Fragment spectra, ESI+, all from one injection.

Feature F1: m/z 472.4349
strong (>30%): 227.202 [C14H27O2+]
medium (5-30%): 255.231 [C16H31O2+]
weak (<5%): 199.168 [C12H23O2+]
Interpretation: [M+NH4]+ of C28H54O4; a weak lead is 2-dodecanoyloxyethyl tetradecanoate, CCCCCCCCCCCCCC(=O)OCCOC(=O)CCCCCCCCCCC or something close to it. Class: Fatty Acyls. Estimated probability 0.53. Retention time: 33.3 min.
Chance of each structure for C28H54O4 [M+NH4]+: 2-dodecanoyloxyethyl tetradecanoate, CCCCCCCCCCCCCC(=O)OCCOC(=O)CCCCCCCCCCC, p=53%; other, p=47%

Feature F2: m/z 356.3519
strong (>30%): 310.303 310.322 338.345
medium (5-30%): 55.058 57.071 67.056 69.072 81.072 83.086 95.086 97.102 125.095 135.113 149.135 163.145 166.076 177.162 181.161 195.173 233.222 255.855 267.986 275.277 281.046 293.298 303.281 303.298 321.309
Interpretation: Fragments with one fitting formula: 97.102 C7H13+, 95.086 C7H11+, 83.086 C6H11+. Retention time: 33.4 min.

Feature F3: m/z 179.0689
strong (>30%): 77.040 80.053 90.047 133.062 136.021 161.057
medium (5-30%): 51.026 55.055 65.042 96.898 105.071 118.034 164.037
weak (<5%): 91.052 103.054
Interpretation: Ion C10H11O3+, likely [M+H]+ of C10H10O3; structure open. Retention time: 33.4 min.

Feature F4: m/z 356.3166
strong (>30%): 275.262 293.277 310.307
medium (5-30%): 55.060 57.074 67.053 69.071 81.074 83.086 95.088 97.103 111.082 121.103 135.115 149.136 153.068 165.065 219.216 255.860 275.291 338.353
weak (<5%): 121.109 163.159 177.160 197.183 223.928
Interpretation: Ion formula C21H42NO3+; adduct and structure open. Retention time: 33.4 min.

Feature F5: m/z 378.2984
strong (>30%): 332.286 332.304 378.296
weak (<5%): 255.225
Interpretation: Ion formula C21H41NNaO3+; adduct and structure open. This ion alone may not settle the call. Retention time: 33.4 min.

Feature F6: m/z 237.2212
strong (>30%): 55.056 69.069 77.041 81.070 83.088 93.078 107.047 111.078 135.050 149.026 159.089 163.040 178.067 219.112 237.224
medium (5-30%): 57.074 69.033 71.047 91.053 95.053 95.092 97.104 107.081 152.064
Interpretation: Best ion formula, uncertain: C16H29O+. Some main peaks are unassigned, so the spectrum may be mixed. Retention time: 33.7 min.

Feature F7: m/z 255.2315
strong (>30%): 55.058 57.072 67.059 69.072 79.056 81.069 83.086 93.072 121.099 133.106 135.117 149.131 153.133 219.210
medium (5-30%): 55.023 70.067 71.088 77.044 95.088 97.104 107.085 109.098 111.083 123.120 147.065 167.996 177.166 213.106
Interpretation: Ion formula C16H31O2+; adduct and structure open. Some main peaks are unassigned, so the spectrum may be mixed. Retention time: 33.7 min.

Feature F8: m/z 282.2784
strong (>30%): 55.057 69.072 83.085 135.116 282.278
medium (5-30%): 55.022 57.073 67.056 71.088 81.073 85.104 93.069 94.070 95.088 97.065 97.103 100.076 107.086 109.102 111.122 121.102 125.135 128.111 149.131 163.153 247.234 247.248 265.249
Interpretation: Ion formula C18H36NO+; adduct and structure open. Retention time: 33.7 min.

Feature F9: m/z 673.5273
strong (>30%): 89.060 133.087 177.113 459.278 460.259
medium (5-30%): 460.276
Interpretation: Best ion formula, uncertain: C34H74NO11+. The selected precursor is its M+1 isotope peak. Estimated probability 0.81. Retention time: 33.8 min.

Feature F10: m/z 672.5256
strong (>30%): 459.277 [C20H43O11+] 672.525 [C34H74NO11+ (precursor)]
medium (5-30%): 89.061 [C4H9O2+] 133.085 177.116 371.226 [C16H35O9+]
weak (<5%): 221.140 [C10H21O5+] 265.171 655.514 670.384
Interpretation: Ion C34H74NO11+, likely [M+NH4]+ of C34H70O11; structure open. Estimated probability 0.79. Retention time: 33.8 min.
Chance of each structure for C34H70O11 [M+NH4]+: CCCCCCCCCCCCCCOCCOCCOCCOCCOCCOCCOCCOCCOCCOCCO, p=35%; CCCCCCCCCCCCC(C)OCCOCCOCCOCCOCCOCCOCCOCCOCCOCCO (in silico), p=5%; other, p=60%

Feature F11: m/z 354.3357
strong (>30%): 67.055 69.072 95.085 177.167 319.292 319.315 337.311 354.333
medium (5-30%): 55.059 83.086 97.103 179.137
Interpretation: Mass differences fit NH3 to 337.311. Fragments with one fitting formula: 83.086 C6H11+, 67.055 C5H7+. Retention time: 33.8 min.

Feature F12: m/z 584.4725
strong (>30%): 371.226 [C16H35O9+] 584.471 [C30H66NO9+ (precursor)]
medium (5-30%): 89.060 [C4H9O2+] 133.085 [C6H13O3+] 177.114 [C8H17O4+] 265.151 283.171 327.201 [C14H31O8+] 567.454
weak (<5%): 87.042 309.189 [C14H29O7+]
Interpretation: Ion C30H66NO9+, likely [M+NH4]+ of C30H62O9; structure open. Estimated probability 0.81. Retention time: 33.9 min.
Chance of each structure for C30H62O9 [M+NH4]+: CCCCCCCCCCCCCCOCCOCCOCCOCCOCCOCCOCCOCCO, p=43%; CCCCCCCCCCCCC(C)OCCOCCOCCOCCOCCOCCOCCOCCO (in silico), p=5%; other, p=52%

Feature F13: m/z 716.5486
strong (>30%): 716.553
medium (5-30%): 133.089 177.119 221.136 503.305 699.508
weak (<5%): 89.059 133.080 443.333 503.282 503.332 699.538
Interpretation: Best ion formula, uncertain: C36H78NO12+. A better scan would help confirm this. Retention time: 33.9 min.

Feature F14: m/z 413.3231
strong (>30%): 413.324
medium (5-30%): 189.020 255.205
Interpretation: Best ion formula, uncertain: C22H46NaO5+. This ion alone may not settle the call. Retention time: 34.0 min.

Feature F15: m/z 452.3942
strong (>30%): 89.061 133.086 239.149 [C10H23O6+]
weak (<5%): 177.117
Interpretation: Likely CCCCCCCCCCCCCCOCCOCCOCCOCCOCCO or a close isomer (C24H50O6, [M+NH4]+). Estimated probability 0.75. Retention time: 34.0 min.
Chance of each structure for C24H50O6 [M+NH4]+: CCCCCCCCCCCCCCOCCOCCOCCOCCOCCO, p=75%; other, p=25%

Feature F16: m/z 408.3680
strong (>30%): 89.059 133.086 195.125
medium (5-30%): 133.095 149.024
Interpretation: Ion C22H50NO5+, likely [M+NH4]+ of C22H46O5; structure open. Retention time: 34.0 min.

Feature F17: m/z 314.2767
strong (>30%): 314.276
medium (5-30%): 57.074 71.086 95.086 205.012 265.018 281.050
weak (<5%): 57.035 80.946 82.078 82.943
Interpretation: Fragments with one fitting formula: 95.086 C7H11+, 71.086 C5H11+. Retention time: 34.0 min.

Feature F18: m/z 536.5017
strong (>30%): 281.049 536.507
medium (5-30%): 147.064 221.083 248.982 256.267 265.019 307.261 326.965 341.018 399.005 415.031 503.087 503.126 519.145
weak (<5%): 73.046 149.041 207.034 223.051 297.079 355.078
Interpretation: Reads as siloxane background ion. Estimated probability 0.95. Retention time: 34.0 min.

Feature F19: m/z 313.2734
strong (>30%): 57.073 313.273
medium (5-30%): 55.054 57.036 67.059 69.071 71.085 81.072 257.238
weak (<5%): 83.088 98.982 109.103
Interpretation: Ion formula C19H37O3+; adduct and structure open. A better scan would help confirm this. Retention time: 34.0 min.

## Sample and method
Source given for the study: vinegar
Mass spectrometer: Agilent 5977B,  TripleTOF5600
Sample: material: commercial vinegar
Dataset: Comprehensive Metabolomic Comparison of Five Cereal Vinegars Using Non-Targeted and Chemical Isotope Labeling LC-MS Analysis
